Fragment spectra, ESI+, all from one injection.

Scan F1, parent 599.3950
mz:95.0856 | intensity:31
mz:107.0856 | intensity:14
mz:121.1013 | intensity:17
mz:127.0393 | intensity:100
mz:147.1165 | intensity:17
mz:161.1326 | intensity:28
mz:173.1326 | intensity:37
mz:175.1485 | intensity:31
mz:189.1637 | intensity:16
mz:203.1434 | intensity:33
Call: Ion C36H55O7+, likely [M+H]+ of C36H54O7; structure open. Estimated probability 0.70. Retention 6.4 min.
Assigned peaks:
  95.0856: C7H11+
  107.0856: C8H11+
  121.1013: C9H13+
  127.0393: C6H7O3+
  147.1165: C11H15+
  161.1326: C12H17+
  173.1326: C13H17+
  175.1485: C13H19+
  189.1637: C14H21+
  203.1434: C14H19O+

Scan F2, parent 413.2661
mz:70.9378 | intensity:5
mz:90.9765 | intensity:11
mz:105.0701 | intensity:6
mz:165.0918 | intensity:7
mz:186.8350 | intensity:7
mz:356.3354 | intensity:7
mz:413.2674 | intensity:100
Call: Ion formula probably C26H37O4+. This scan alone may not settle the call. Retention 6.5 min.

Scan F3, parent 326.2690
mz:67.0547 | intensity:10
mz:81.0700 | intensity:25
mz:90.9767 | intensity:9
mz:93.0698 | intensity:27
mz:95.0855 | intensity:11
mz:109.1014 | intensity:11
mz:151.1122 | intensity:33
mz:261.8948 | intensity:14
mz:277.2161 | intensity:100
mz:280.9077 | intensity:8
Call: Ion C19H36NO3+, likely [M+NH4]+ of C19H32O3; structure open. Estimated probability 0.70. Retention 6.5 min.
Assigned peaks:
  67.0547: C5H7+
  81.0700: C6H9+
  93.0698: C7H9+
  95.0855: C7H11+
  109.1014: C8H13+
  151.1122: C10H15O+
  277.2161: C18H29O2+

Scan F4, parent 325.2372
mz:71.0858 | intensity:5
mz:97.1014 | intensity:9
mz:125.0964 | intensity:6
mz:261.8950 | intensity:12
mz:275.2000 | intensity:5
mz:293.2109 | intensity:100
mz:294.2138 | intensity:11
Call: Tentatively the lipid FA 18:3;O2 methyl ester (C19H32O4, [M+H]+). Estimated probability 0.64. Retention 6.8 min.
Assigned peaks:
  71.0858: C5H11+
  97.1014: C7H13+
  125.0964: C8H13O+
  275.2000: C18H27O2+
  293.2109: C18H29O3+

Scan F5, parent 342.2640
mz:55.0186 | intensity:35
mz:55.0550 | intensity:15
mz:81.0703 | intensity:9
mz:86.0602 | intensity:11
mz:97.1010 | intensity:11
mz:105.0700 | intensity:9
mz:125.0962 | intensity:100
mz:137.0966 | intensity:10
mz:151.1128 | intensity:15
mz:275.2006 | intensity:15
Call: Ion formula probably C19H36NO4+. Estimated probability 0.74. Retention 7.1 min.
Assigned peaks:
  55.0186: C3H3O+
  55.0550: C4H7+
  81.0703: C6H9+
  86.0602: C4H8NO+
  97.1010: C7H13+
  105.0700: C8H9+
  125.0962: C8H13O+
  137.0966: C9H13O+
  151.1128: C10H15O+
  275.2006: C18H27O2+

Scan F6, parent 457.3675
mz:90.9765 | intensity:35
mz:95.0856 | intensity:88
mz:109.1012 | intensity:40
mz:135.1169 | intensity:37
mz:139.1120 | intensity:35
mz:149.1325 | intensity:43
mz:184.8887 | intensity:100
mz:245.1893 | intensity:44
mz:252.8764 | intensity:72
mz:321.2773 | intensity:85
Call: Ion C30H49O3+, likely [M+H]+ of C30H48O3; structure open. Estimated probability 0.86. Retention 7.2 min.
Assigned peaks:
  95.0856: C7H11+
  109.1012: C8H13+
  135.1169: C10H15+
  139.1120: C9H15O+
  149.1325: C11H17+
  245.1893: C17H25O+

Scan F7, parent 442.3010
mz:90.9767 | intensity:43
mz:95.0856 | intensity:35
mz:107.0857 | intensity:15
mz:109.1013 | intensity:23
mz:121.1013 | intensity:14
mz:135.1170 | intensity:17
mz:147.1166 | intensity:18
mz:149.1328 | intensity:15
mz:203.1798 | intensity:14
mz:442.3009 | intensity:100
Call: Ion formula probably C26H42NaO4+. What was isolated is the M+1 isotope of that ion. Estimated probability 0.72. Retention 7.2 min.

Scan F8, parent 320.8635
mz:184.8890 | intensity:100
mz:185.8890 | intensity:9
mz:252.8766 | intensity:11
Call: Likely inorganic or metal-containing ion. Estimated probability 0.80. Retention 7.4 min.
